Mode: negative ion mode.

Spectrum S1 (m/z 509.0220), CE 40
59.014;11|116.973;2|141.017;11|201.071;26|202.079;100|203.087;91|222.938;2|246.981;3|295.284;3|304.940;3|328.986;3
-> Likely copper adduct ion: CuC15H18N4O12-. Confidence 0.65. The spectrum may be mixed. Eluted at 8.2 min.

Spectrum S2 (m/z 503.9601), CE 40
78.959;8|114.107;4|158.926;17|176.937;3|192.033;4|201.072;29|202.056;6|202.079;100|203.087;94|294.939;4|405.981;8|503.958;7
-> Tentative composition C9H14N3NaO14P3-. This ion alone may not settle the call. Eluted at 8.2 min.

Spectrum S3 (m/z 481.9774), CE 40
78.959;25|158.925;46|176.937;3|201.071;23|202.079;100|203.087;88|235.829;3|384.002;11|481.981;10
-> Ion formula C9H15N3O14P3-; adduct and structure open. Some main peaks are unassigned, so the spectrum may be mixed. Eluted at 8.3 min.

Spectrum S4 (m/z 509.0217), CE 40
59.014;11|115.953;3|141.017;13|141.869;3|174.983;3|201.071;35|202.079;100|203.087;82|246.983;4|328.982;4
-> Likely copper adduct ion: CuC15H18N4O12-. Confidence 0.65. The spectrum may be mixed. Eluted at 8.3 min.

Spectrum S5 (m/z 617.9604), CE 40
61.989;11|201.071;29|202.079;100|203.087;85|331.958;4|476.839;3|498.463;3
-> Formula candidates: C16H13NO23P- (89% of fragment height). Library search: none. Eluted at 8.3 min.

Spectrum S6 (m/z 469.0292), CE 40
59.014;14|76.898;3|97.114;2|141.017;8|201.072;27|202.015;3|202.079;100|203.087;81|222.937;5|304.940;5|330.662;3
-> Likely copper adduct ion: CuC15H20NO12-. Confidence 0.63. The spectrum may be mixed. Eluted at 8.3 min.

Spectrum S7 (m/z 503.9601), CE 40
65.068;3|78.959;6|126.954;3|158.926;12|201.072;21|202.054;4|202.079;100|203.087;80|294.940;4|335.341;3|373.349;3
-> Tentative composition C9H14N3NaO14P3-. This ion alone may not settle the call. Eluted at 8.3 min.

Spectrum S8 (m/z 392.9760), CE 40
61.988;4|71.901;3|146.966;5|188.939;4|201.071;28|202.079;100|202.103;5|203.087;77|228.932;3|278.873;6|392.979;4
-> Formula candidates: C18H11Cl2O4S- (62% of fragment height). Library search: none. The spectrum may be mixed. Eluted at 8.3 min.

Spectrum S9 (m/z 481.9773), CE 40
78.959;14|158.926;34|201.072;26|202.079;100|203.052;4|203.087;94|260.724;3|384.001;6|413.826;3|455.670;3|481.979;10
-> Ion formula C9H15N3O14P3-; adduct and structure open. Some main peaks are unassigned, so the spectrum may be mixed. Eluted at 8.4 min.

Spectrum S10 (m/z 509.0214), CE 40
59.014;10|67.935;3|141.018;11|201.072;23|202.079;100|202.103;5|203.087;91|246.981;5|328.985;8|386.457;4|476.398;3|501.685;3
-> Likely copper adduct ion: CuC15H18N4O12-. Confidence 0.65. The spectrum may be mixed. Eluted at 8.4 min.

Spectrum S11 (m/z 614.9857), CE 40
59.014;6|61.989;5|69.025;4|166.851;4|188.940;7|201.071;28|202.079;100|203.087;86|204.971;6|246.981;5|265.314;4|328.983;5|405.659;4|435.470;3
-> Small ions: 59.014 C2H3O2-. Formula candidates: C20H11N2O21- (70% of fragment height). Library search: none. Eluted at 8.4 min.

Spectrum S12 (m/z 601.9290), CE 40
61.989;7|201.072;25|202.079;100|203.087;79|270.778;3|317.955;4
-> No formula scored well. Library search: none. Eluted at 8.4 min.

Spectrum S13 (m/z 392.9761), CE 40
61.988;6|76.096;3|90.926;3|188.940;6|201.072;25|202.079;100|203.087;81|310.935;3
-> Formula candidates: C18H11Cl2O4S- (61% of fragment height). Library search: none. Eluted at 8.4 min.

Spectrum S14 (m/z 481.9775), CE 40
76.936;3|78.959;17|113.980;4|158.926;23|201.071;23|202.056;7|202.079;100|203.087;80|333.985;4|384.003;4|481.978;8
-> Ion formula C9H15N3O14P3-; adduct and structure open. Some main peaks are unassigned, so the spectrum may be mixed. Eluted at 8.4 min.

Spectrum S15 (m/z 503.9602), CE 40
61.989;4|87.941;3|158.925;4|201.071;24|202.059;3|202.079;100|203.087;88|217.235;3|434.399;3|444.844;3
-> Tentative composition C9H14N3NaO14P3-. This ion alone may not settle the call. Eluted at 8.5 min.

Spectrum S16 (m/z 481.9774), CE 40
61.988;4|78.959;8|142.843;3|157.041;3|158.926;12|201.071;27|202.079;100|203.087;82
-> Ion formula C9H15N3O14P3-; adduct and structure open. Some main peaks are unassigned, so the spectrum may be mixed. Eluted at 8.5 min.

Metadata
MS platform: Thermo Orbitrap Exploris 120
Preparation in this study: Cells extracted with cold 80% methanol, sonicated, dried and reconstituted. HILIC (Z-HILIC) LC with Orbitrap Exploris 120, negative ESI, full scan m/z 70-1050 at 120000 resolution, data-dependent MS2.
Run type: pooled QC
Sample metadata: material: Tumor cells; chromatography: HILIC; Atlantis Premier BEH Z-HILIC Column (2.1 × 100 mm, 1.7 μm)
Study: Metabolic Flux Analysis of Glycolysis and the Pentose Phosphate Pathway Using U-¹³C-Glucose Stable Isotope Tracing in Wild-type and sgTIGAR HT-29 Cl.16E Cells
